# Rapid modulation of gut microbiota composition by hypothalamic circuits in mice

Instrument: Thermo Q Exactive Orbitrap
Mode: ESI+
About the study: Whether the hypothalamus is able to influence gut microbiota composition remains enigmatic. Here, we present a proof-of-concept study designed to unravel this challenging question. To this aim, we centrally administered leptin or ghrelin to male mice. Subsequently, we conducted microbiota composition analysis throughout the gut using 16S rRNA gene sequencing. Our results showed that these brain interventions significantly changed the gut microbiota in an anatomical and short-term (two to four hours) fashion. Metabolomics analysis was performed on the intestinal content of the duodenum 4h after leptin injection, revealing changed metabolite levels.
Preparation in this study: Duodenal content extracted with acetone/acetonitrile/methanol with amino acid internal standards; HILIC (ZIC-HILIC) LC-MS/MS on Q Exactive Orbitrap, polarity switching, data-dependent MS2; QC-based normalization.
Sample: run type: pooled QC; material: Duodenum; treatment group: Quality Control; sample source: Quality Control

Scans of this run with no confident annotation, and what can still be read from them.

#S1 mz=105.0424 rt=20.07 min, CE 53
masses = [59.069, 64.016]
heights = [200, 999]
Best ion formula, uncertain: C4H6N2Na+. Estimated probability 0.65.
Annotated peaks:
64.016 C2H3NNa+ (loss of C2H3N)

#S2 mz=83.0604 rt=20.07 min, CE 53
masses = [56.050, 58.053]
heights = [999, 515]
The ion is C4H7N2+. A better scan would help confirm this. Estimated probability 0.98.
Annotated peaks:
56.050 C3H6N+ (loss of HCN)
Candidates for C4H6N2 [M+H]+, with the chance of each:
Fomepizole, Cc1cn[nH]c1 (0.14)
1-Methylimidazole, Cn1ccnc1 (0.04)
something else (0.82)

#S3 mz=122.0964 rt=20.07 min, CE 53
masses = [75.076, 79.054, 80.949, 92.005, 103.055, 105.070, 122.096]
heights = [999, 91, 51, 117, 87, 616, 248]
The ion is C8H12N+. Some main peaks are unassigned, so the spectrum may be mixed. The spectrum may be mixed.

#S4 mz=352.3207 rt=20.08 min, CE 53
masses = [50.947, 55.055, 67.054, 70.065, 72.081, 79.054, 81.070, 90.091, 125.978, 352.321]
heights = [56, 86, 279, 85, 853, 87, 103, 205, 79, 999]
Tentatively 2-(dimethylamino)ethyl (9Z,12Z)-octadeca-9,12-dienoate, CCCCCC=CCC=CCCCCCCCC(=O)OCCN(C)C or a related isomer (C22H41NO2, [M+H]+). Likely class: Fatty Acyls. Estimated probability 0.55.
Annotated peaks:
352.321 C22H42NO2+ precursor
90.091 C4H12NO+
81.070 C6H9+
79.054 C6H7+
72.081 C4H10N+
70.065 C4H8N+
67.054 C5H7+
55.055 C4H7+
Candidates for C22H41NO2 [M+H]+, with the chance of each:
2-(dimethylamino)ethyl (9Z,12Z)-octadeca-9,12-dienoate, CCCCCC=CCC=CCCCCCCCC(=O)OCCN(C)C (0.55)
N-(1-hydroxybutan-2-yl)octadeca-9,12-dienamide, CCCCCC=CCC=CCCCCCCCC(=O)NC(CC)CO (0.05)
something else (0.40)

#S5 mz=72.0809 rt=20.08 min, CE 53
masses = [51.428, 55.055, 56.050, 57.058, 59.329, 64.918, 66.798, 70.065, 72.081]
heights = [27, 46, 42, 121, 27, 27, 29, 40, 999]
The ion is C4H10N+. Possibly formed in the source. Estimated probability 1.00.
Annotated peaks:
72.081 C4H10N+ precursor
56.050 C3H6N+ (loss of CH4)
55.055 C4H7+ (loss of NH3)

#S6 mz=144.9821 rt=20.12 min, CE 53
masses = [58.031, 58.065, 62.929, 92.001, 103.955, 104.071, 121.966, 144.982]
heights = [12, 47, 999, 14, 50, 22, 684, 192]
Likely inorganic or metal-containing ion. Estimated probability 0.80.

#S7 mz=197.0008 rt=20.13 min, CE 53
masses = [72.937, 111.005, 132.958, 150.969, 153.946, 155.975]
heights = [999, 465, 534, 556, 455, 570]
Likely inorganic or metal-containing ion. Estimated probability 0.65.

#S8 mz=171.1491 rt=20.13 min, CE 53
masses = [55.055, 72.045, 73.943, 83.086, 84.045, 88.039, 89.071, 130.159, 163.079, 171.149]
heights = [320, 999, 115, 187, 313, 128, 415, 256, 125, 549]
Tentatively 3-Cyclohexyl-1,1-dimethylurea, CN(C)C(=O)NC1CCCCC1 (C9H18N2O, [M+H]+). Estimated probability 0.59.
Annotated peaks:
171.149 C9H19N2O+ precursor
89.071 C3H9N2O+ (loss of C6H10)
84.045 C4H6NO+ (loss of C5H13N)
83.086 C6H11+ (loss of C3H8N2O)
72.045 C3H6NO+ (loss of C6H13N)
55.055 C4H7+
Candidates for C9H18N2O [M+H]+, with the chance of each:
3-Cyclohexyl-1,1-dimethylurea, CN(C)C(=O)NC1CCCCC1 (0.59)
N,N,4,4,6-pentamethyl-5,6-dihydro-1,3-oxazin-2-amine, CC1CC(C)(C)N=C(N(C)C)O1 (0.10)
something else (0.31)

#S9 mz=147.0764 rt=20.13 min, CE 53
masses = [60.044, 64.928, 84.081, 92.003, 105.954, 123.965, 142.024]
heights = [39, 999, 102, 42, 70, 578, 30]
The ion is C5H11N2O3+. Some main peaks are unassigned, so the spectrum may be mixed. The spectrum may be mixed.

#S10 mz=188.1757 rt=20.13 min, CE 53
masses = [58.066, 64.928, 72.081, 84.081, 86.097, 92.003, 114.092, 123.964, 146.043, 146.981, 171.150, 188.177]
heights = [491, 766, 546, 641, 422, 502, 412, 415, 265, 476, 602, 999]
[M+H]+ of C9H21N3O: N8-Acetylspermidine, CC(=O)NCCCCNCCCN. Likely class: Carboximidic acids and derivatives. Estimated probability 0.95.
Annotated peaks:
188.177 C9H22N3O+ precursor
171.150 C9H19N2O+ (loss of NH3)
114.092 C6H12NO+ (*CCCCNC(C)=O)
86.097 C5H12N+
84.081 C5H10N+
72.081 C4H10N+
58.066 C3H8N+
Candidates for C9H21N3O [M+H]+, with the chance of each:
N8-Acetylspermidine, CC(=O)NCCCCNCCCN (0.95)
something else (0.05)

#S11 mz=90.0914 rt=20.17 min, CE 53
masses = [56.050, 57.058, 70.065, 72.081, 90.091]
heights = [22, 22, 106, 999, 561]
Likely Dimethylethanolamine, CN(C)CCO (C4H11NO, [M+H]+). Likely class: Organonitrogen compounds. Estimated probability 0.77.
Annotated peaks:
90.091 C4H12NO+ precursor
72.081 C4H10N+ (loss of H2O)
Candidates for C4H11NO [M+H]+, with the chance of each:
Dimethylethanolamine, CN(C)CCO (0.77)
something else (0.23)

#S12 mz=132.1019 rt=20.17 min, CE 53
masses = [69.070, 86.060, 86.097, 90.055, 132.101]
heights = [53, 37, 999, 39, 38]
Tentatively Isoleucine, CCC(C)C(N)C(=O)O or a related isomer (C6H13NO2, [M+H]+). Likely class: Carboxylic acids and derivatives. Estimated probability 0.53.
Annotated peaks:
132.101 C6H14NO2+ precursor
86.097 C5H12N+ (loss of CH2O2)
69.070 C5H9+ (loss of CH5NO2)
Candidates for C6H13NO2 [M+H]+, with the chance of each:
Isoleucine, CCC(C)C(N)C(=O)O (0.35)
Leucine, CC(C)CC(N)C(=O)O (0.09)
Norleucine, CCCCC(N)C(=O)O (0.03)
something else (0.53)

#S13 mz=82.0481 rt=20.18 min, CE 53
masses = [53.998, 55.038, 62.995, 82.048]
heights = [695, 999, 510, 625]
The ion is C4H5N2+. What was isolated is the M+1 isotope of that ion.

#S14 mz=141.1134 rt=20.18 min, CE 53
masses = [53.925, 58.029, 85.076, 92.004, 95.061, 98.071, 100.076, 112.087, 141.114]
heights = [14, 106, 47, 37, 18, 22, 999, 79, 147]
The ion is C6H13N4+.

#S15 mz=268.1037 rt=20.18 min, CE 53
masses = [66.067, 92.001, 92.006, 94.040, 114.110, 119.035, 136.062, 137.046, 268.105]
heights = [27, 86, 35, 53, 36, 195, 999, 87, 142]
Likely Adenosine, Nc1ncnc2c1ncn2C1OC(CO)C(O)C1O (C10H13N5O4, [M+H]+). Likely class: Purine nucleosides. Estimated probability 0.84.
Annotated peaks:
268.105 C10H14N5O4+ precursor
137.046 C5H5N4O+
136.062 C5H6N5+ protonated adenine
119.035 C5H3N4+
94.040 C4H4N3+
Candidates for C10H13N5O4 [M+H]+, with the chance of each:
Adenosine, Nc1ncnc2c1ncn2C1OC(CO)C(O)C1O (0.84)
something else (0.16)

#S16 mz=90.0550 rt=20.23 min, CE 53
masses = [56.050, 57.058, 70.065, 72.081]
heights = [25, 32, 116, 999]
The ion is C3H8NO2+. Some main peaks are unassigned, so the spectrum may be mixed. The spectrum may be mixed.

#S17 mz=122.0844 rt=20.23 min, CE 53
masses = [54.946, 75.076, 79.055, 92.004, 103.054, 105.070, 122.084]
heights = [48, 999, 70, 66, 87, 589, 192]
No confident formula. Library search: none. The spectrum may be mixed.

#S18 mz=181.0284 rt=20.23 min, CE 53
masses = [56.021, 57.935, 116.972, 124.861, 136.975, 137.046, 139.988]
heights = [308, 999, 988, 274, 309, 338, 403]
Likely inorganic or metal-containing ion. Estimated probability 0.80.

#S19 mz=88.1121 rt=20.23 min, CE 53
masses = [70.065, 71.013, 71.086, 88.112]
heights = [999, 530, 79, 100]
The ion is C5H14N+. The spectrum may be mixed.

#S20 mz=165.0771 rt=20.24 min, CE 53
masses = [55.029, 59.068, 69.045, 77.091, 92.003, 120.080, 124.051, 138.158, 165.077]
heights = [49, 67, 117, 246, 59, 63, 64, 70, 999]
The ion is C7H9N4O+. A better scan would help confirm this.

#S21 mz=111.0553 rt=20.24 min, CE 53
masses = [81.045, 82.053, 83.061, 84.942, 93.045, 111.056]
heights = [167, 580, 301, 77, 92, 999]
Likely Imidazole-4-acetaldehyde, O=CCc1c[nH]cn1 (C5H6N2O, [M+H]+). Likely class: Azoles. Estimated probability 0.81.
Annotated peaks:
111.056 C5H7N2O+ precursor
93.045 C5H5N2+ (loss of H2O)
83.061 C4H7N2+ (loss of CO)
81.045 C4H5N2+ (loss of CH2O)
Candidates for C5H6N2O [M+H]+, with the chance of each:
Imidazole-4-acetaldehyde, O=CCc1c[nH]cn1 (0.81)
something else (0.19)

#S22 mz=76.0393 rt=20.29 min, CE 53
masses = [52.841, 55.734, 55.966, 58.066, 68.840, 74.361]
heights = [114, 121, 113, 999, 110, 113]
Best ion formula, uncertain: C2H6NO2+. A better scan would help confirm this. Some main peaks are unassigned, so the spectrum may be mixed.

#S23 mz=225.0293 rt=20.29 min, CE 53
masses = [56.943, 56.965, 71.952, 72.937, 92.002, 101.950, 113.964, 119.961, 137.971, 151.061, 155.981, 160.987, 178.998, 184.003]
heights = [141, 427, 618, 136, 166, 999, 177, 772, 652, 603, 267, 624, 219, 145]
Likely inorganic or metal-containing ion. Estimated probability 0.80.

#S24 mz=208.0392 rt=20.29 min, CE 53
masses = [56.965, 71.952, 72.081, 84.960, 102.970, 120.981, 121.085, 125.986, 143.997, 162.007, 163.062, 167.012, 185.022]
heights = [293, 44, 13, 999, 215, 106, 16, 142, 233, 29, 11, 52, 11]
Likely inorganic or metal-containing ion. Estimated probability 0.80.

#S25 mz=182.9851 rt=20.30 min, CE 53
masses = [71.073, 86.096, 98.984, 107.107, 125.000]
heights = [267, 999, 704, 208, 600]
Likely inorganic or metal-containing ion. A better scan would help confirm this. Estimated probability 0.78.

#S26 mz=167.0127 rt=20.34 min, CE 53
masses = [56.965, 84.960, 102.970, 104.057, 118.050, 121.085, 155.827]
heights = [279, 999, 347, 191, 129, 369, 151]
Likely inorganic or metal-containing ion. Estimated probability 0.80.

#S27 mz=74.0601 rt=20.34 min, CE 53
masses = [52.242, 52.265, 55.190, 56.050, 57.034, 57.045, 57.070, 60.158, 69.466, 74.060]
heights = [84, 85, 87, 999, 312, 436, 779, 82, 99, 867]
Ion C3H8NO+, likely [M+H]+ of C3H7NO; structure open. Estimated probability 0.90. The spectrum may be mixed.
Annotated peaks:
74.060 C3H8NO+ precursor
57.034 C3H5O+ (loss of NH3)
56.050 C3H6N+ (loss of H2O)
Candidates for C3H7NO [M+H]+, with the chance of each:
Aminoacetone, CC(=O)CN (0.42)
Acetone oxime, CC(C)=NO (0.06)
N-Methylacetamide, CNC(C)=O (0.03)
3-Aminopropanal, NCCC=O (0.03)
something else (0.46)

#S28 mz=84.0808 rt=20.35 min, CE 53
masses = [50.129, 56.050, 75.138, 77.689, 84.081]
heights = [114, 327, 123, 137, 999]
The ion is C5H10N+. A better scan would help confirm this. The spectrum may be mixed.

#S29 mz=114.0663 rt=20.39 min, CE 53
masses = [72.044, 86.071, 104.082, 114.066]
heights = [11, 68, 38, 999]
Likely Creatinine, CN1CC(=O)NC1=N (C4H7N3O, [M+H]+). Estimated probability 0.71.
Annotated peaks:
114.066 C4H8N3O+ precursor
86.071 C3H8N3+ (loss of CO)
72.044 C3H6NO+ (loss of CH2N2)
Candidates, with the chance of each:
Creatinine, CN1CC(=O)NC1=N as [M+H]+ (0.71)
Creatine, CN(CC(=O)O)C(=N)N as [M+H-H2O]+ (0.05)
something else (0.24)
